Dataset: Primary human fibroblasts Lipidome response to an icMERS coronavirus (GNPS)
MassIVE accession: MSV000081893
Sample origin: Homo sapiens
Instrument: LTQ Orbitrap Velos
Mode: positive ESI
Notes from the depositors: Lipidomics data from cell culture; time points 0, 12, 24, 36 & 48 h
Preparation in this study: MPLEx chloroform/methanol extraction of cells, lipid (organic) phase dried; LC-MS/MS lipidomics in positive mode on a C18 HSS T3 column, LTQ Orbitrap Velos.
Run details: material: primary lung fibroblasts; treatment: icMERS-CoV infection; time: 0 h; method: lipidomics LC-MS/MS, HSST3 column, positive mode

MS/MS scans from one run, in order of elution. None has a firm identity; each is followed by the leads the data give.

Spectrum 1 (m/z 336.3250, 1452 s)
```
95.085; 50 C7H11+,
97.065; 9 C6H9O+,
97.101; 33 C7H13+,
100.075; 11 C5H10NO+,
107.085; 13 C8H11+,
109.101; 47 C8H13+,
111.080; 10 C7H11O+,
111.117; 22 C8H15+,
114.091; 21 C6H12NO+,
119.085; 11 C9H11+,
121.101; 26 C9H13+,
123.116; 31 C9H15+,
125.096; 10 C8H13O+,
128.106; 18 C7H14NO+,
133.101; 17 C10H13+,
135.116; 26 C10H15+,
137.132; 18 C10H17+,
139.111; 9 C9H15O+,
142.122; 13 C8H16NO+,
147.116; 19 C11H15+,
149.132; 20 C11H17+,
151.148; 11 C11H19+,
156.138; 10 C9H18NO+,
161.132; 19 C12H17+,
163.147; 11 C12H19+,
165.163; 8 C12H21+,
170.153; 8 C10H20NO+,
175.147; 15 C13H19+,
177.163; 8 C13H21+,
189.163; 11,
191.179; 9 C14H23+,
205.195; 8 C15H25+,
219.210; 9 C16H27+,
301.288; 77 C22H37+,
319.298; 100 C22H39O+,
336.325; 67 C22H42NO+ (precursor)
```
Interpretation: A weak lead: FA 22:2 amide, C22H41NO, [M+H]+.

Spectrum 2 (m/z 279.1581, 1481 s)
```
95.085; 5 C7H11+,
109.101; 5 C8H13+,
111.080; 3,
121.101; 5 C9H13+,
123.117; 3,
137.096; 3,
149.023; 100 C8H5O3+
```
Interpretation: Ion C16H23O4+, likely [M+H]+ of C16H22O4; structure open.
Ranked candidates for C16H22O4 [M+H]+: Dibutyl phthalate, CCCCOC(=O)c1ccccc1C(=O)OCCCC (0.30); Diisobutyl phthalate, CC(C)COC(=O)c1ccccc1C(=O)OCC(C)C (0.07); MEHP, CCCCC(CC)COC(=O)c1ccccc1C(=O)O (0.05); something else (0.58)

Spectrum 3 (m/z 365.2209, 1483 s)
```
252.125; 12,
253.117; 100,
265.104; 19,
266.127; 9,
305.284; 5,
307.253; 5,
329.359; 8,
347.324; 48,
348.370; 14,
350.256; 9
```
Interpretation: Ion formula C23H29N2O2+; adduct and structure open. A better scan would help confirm this. Much of the strong signal is not assigned to this ion.

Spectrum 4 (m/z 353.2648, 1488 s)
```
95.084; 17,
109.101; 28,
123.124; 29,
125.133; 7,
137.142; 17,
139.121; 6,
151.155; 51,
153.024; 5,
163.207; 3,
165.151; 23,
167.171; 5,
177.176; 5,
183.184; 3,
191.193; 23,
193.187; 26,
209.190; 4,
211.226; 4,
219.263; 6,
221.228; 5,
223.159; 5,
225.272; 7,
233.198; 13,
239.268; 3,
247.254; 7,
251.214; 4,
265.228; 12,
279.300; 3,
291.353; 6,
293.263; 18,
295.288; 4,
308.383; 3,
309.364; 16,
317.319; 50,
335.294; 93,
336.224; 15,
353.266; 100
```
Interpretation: Tentative composition C19H38NaO4+. Another ion of the same compound would help confirm this. Much of the strong signal is not assigned to this ion.

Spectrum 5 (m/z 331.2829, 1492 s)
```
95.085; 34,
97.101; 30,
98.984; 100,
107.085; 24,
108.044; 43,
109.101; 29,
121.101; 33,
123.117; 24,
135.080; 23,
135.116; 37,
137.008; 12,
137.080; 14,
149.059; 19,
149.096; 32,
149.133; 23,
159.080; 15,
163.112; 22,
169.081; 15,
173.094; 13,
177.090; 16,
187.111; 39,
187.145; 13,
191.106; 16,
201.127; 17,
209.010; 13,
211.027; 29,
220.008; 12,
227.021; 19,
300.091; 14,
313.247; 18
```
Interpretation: Tentative composition C19H39O4+.

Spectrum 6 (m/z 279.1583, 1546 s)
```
95.085; 4 C7H11+,
109.101; 5 C8H13+,
111.080; 3,
121.101; 3,
123.116; 4,
137.095; 3,
149.023; 100 C8H5O3+
```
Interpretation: Ion C16H23O4+, likely [M+H]+ of C16H22O4; structure open.
Ranked candidates for C16H22O4 [M+H]+: Dibutyl phthalate, CCCCOC(=O)c1ccccc1C(=O)OCCCC (0.30); Diisobutyl phthalate, CC(C)COC(=O)c1ccccc1C(=O)OCC(C)C (0.07); MEHP, CCCCC(CC)COC(=O)c1ccccc1C(=O)O (0.05); something else (0.58)

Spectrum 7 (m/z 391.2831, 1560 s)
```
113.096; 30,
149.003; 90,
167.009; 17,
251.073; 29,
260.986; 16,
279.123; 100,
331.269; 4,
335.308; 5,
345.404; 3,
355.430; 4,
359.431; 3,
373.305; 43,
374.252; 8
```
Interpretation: Ion formula C24H39O4+; adduct and structure open. A better scan would help confirm this. Much of the strong signal is not assigned to this ion.

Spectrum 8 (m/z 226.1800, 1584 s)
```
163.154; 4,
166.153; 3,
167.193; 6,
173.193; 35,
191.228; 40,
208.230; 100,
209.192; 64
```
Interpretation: Ion formula C13H24NO2+; adduct and structure open. A better scan would help confirm this. Much of the strong signal is not assigned to this ion.

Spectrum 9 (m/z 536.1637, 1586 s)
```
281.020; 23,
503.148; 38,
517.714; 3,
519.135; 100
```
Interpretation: Reads as siloxane background ion. A better scan would help confirm this.

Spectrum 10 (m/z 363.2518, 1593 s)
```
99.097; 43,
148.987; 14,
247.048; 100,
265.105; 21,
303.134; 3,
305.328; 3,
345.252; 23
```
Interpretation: Ion formula C22H35O4+; adduct and structure open. A better scan would help confirm this. Much of the strong signal is not assigned to this ion.

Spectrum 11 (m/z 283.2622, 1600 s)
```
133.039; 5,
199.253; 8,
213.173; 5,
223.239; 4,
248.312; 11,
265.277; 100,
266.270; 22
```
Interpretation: Ion formula C18H35O2+; adduct and structure open. A better scan would help confirm this. Much of the strong signal is not assigned to this ion.

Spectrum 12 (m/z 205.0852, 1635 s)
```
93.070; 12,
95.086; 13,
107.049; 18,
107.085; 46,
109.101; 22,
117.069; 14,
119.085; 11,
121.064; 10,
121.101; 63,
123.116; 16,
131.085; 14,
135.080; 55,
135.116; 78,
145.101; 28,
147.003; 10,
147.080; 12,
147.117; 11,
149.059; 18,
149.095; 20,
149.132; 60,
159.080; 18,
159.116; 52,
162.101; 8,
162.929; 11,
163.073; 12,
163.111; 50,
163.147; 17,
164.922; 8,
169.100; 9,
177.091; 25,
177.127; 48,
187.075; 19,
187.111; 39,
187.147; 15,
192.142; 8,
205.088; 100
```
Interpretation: Ion formula C12H13O3+; adduct and structure open.

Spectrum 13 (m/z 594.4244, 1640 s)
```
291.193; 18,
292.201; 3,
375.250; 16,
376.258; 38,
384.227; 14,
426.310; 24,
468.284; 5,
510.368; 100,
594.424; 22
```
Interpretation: Candidate ion formulas, none certain: C34H61NO5P+, score 0.40; C36H56N3O4+, score 0.10. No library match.

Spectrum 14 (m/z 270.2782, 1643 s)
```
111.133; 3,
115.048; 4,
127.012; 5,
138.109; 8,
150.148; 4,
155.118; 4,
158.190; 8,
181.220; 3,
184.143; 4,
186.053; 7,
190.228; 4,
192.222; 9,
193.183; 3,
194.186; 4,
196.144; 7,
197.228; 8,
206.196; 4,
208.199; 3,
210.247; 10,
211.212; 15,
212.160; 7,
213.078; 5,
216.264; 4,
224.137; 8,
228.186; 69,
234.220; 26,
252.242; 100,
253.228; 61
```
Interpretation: Tentative composition C17H36NO+. A better scan would help confirm this.

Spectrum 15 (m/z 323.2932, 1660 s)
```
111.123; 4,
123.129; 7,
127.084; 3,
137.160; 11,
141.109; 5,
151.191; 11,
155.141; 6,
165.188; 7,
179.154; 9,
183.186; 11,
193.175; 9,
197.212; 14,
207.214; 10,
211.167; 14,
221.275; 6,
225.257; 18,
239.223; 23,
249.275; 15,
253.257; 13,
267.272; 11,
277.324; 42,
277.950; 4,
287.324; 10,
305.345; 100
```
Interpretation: Ion formula C21H39O2+; adduct and structure open. A better scan would help confirm this. Much of the strong signal is not assigned to this ion.

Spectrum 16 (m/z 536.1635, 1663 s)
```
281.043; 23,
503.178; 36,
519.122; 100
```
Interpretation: Reads as siloxane background ion. A better scan would help confirm this.
